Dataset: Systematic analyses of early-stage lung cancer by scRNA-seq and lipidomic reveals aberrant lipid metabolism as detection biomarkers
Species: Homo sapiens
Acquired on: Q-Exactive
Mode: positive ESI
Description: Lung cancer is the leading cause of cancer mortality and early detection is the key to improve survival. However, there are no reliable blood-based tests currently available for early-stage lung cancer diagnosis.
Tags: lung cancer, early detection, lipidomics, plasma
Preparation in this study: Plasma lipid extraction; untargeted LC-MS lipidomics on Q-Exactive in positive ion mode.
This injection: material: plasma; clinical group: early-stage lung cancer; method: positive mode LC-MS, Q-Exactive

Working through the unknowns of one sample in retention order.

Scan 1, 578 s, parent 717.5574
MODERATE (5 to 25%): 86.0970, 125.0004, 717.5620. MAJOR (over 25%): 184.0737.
Main product ions: 184.0737 C5H15NO4P+, 86.0970 C5H12N+. Tentative composition C39H78N2O7P+.

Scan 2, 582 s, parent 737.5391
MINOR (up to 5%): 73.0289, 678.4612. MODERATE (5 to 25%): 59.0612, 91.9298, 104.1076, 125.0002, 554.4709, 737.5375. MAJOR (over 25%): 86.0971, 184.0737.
Fragments with one fitting formula: 104.1076 C5H14NO+, 86.0971 C5H12N+, 59.0612 C2H7N2+. Possible markers: 104.1076 (choline).

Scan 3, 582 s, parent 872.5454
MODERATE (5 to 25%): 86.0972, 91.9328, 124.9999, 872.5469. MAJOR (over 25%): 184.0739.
Tentative composition C47H80NNaO10P+. Another ion of the same compound would help confirm this.

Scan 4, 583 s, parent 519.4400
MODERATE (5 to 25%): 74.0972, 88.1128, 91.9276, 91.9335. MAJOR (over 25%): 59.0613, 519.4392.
Composition C31H60NaO4+; not identified further. Another ion of the same compound would help confirm this. Much of the strong signal is not assigned to this ion.

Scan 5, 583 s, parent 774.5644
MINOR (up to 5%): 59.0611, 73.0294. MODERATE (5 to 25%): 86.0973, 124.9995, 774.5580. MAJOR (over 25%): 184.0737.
Probably PC 34:2;O, C42H80NO9P, as [M+H]+.

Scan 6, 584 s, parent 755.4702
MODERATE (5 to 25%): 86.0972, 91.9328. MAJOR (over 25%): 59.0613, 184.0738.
Fragments with one fitting formula: 86.0972 C5H12N+, 59.0613 C2H7N2+.

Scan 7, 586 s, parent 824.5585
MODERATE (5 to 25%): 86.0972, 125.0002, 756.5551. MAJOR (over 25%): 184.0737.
Probably PC 36:2, C44H84NO8P, as [M+K]+. Another ion of the same compound would help confirm this.

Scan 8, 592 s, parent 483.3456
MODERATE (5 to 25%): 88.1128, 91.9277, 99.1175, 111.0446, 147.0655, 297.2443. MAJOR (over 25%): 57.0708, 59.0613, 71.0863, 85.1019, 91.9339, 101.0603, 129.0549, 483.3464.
[M+Na]+ of C29H48O4; a weak lead is 2-O-(8-methylnonyl) 1-O-undecyl benzene-1,2-dicarboxylate, CCCCCCCCCCCOC(=O)c1ccccc1C(=O)OCCCCCCCC(C)C or something close to it. Another ion of the same compound would help confirm this.

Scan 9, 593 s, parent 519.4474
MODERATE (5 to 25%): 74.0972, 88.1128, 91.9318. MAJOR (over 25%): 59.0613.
Fragments with one fitting formula: 88.1128 C5H14N+, 74.0972 C4H12N+, 59.0613 C2H7N2+.

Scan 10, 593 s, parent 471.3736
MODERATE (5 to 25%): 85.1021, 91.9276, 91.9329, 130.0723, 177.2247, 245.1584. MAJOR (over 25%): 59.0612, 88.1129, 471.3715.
Fragments with one fitting formula: 88.1129 C5H14N+, 85.1021 C6H13+, 59.0612 C2H7N2+.

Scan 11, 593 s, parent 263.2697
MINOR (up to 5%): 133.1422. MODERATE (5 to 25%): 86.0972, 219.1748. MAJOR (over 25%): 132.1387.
Main product ions: 132.1387 C7H18NO+, 86.0972 C5H12N+. Tentative composition C14H35N2O2+.

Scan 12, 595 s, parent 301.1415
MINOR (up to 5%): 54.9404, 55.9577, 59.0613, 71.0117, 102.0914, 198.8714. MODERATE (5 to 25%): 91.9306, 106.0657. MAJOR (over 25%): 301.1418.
Fragments with one fitting formula: 106.0657 C7H8N+, 59.0613 C2H7N2+.

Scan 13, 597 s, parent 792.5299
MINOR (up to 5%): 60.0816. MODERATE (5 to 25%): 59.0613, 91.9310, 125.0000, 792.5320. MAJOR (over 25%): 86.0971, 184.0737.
Fragments with one fitting formula: 86.0971 C5H12N+, 59.0613 C2H7N2+.

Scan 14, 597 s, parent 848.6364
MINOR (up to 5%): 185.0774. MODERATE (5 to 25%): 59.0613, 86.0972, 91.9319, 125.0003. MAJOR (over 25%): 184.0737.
Fragments with one fitting formula: 86.0972 C5H12N+, 59.0613 C2H7N2+.

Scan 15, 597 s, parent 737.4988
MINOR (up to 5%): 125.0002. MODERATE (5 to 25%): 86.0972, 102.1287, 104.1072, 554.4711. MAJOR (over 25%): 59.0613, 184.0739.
Fragments with one fitting formula: 104.1072 C5H14NO+, 86.0972 C5H12N+, 59.0613 C2H7N2+.

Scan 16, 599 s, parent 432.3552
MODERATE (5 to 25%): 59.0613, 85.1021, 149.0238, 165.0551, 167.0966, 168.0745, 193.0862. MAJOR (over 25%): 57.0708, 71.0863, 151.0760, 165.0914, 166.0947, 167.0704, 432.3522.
Fragments with one fitting formula: 85.1021 C6H13+, 71.0863 C5H11+, 57.0708 C4H9+.

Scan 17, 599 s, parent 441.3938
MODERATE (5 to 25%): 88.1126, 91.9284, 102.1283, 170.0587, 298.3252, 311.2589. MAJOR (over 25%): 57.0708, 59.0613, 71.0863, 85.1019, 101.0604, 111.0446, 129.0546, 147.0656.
C27H53O4+; most likely C27H52O4 as [M+H]+. No structure assigned.
Candidates for C27H52O4 [M+H]+, with the chance of each: 0.14 CCCCCCCCCCCCCOC(=O)CCCCC(=O)OCCCCCCCC (in silico); 0.86 not listed

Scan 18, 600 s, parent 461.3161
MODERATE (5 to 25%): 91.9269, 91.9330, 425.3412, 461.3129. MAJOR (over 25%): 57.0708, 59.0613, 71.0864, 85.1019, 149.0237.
Tentative formulas, best first: C22H45N4O4S+ 0.10. Fragments with one fitting formula: 85.1019 C6H13+, 71.0864 C5H11+, 59.0613 C2H7N2+.

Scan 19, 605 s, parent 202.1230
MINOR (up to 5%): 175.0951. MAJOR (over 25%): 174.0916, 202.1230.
Tentatively 6-ethoxy-2,4-dimethylquinoline, CCOc1ccc2nc(C)cc(C)c2c1 (C13H15NO, [M+H]+).
Candidates for C13H15NO [M+H]+, with the chance of each: 0.66 6-ethoxy-2,4-dimethylquinoline, CCOc1ccc2nc(C)cc(C)c2c1; 0.34 not listed

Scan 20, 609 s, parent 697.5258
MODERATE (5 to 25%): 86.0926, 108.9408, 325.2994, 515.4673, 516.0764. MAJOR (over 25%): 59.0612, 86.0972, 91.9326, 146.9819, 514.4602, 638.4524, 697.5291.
Assigned ions: 638.4524 C34H66NNaO6P+, 86.0972 C5H12N+. C37H75N2NaO6P+; most likely C37H75N2O6P as [M+Na]+. No structure assigned.

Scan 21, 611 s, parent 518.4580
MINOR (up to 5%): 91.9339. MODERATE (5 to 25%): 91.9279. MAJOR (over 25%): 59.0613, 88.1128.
Fragments with one fitting formula: 88.1128 C5H14N+, 59.0613 C2H7N2+.

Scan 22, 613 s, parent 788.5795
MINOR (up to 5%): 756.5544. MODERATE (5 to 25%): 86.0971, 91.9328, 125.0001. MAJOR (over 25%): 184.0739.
Fragment formulas: 184.0739 C5H15NO4P+, 86.0971 C5H12N+. Tentative composition C43H83NO9P+.

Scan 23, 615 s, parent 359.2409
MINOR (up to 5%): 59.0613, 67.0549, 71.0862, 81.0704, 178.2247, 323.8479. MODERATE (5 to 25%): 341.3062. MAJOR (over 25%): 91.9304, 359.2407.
Composition C17H36NaO6+; not identified further. Another ion of the same compound would help confirm this.

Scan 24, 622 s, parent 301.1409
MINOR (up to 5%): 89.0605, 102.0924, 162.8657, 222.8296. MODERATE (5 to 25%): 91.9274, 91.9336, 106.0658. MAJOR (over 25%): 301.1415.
Fragments with one fitting formula: 106.0658 C7H8N+, 89.0605 C4H9O2+. Possible markers: 89.0605 (polyethylene glycol unit).

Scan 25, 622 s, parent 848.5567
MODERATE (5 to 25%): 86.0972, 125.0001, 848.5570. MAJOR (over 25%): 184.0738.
Tentatively the lipid PC 38:4 (C46H84NO8P, [M+K]+). Another ion of the same compound would help confirm this.

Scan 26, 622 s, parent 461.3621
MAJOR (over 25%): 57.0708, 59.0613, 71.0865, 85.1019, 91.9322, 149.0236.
Composition C29H49O4+; not identified further. This scan alone may not settle the call.

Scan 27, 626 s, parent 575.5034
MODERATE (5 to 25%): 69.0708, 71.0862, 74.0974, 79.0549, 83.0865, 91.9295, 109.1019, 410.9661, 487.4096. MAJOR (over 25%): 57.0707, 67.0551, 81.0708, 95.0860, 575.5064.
C37H67O4+; most likely C37H68O5 as [M+H-H2O]+. No structure assigned.

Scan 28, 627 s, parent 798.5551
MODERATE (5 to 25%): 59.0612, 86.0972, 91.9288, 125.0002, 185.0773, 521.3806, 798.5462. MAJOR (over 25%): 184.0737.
Fragments with one fitting formula: 86.0972 C5H12N+, 59.0612 C2H7N2+.

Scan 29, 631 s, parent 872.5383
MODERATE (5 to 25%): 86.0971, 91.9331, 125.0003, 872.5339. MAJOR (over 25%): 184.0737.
Tentative composition C47H80NNaO10P+. Another ion of the same compound would help confirm this.
